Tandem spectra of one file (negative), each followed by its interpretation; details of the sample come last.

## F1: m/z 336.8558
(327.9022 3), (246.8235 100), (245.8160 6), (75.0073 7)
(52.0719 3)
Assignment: Reads as inorganic or metal-containing ion. Retention 1269 s. Collision energy 21.5.

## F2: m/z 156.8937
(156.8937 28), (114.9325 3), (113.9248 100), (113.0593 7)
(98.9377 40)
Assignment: Reads as inorganic or metal-containing ion. The spectrum may be mixed. Retention 1270 s. Collision energy 21.5.

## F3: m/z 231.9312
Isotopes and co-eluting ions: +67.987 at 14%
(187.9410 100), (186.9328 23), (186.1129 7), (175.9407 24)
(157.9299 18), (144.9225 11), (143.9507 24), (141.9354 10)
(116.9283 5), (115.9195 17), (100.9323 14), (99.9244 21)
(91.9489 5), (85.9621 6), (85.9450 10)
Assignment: Reads as inorganic or metal-containing ion. Retention 1271 s. Collision energy 21.5.

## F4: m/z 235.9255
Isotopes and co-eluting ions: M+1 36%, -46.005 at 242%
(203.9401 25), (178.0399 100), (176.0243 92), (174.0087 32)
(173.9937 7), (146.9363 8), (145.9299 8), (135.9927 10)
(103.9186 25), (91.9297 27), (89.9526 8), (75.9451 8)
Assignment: Reads as inorganic or metal-containing ion. A better scan would help confirm this. Retention 1271 s. Collision energy 21.5.

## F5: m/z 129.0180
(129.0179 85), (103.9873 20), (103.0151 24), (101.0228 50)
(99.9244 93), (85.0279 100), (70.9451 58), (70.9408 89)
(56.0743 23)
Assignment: Reads as inorganic or metal-containing ion. A better scan would help confirm this. The spectrum may be mixed. Retention 1270 s. Collision energy 21.5.

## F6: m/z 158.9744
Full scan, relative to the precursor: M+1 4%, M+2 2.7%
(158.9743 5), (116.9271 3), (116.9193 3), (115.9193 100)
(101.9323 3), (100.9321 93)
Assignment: Reads as inorganic or metal-containing ion. Retention 1269 s. Collision energy 21.5.

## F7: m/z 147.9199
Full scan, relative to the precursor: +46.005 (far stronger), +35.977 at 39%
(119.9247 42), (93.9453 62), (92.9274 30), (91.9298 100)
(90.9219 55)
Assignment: Reads as inorganic or metal-containing ion. Retention 1271 s. Collision energy 21.5.

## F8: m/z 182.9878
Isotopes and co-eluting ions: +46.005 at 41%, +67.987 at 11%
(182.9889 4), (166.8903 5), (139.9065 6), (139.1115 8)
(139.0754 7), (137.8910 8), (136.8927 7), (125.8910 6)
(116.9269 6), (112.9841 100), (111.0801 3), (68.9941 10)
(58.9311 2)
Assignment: Reads as inorganic or metal-containing ion. Retention 1269 s. Collision energy 21.5.

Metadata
Organism: Solanum lycopersicum
MS platform: Thermo Q Exactive Plus Orbitrap
Study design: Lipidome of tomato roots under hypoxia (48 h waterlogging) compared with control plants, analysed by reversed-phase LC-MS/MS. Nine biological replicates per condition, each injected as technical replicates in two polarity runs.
Run details: method: C30 reversed phase, negative mode; extract: isopropanol/chloroform/methanol lipid extraction; treatment: hypoxia (48 h waterlogging); strain: Moneymaker; material: roots
Title: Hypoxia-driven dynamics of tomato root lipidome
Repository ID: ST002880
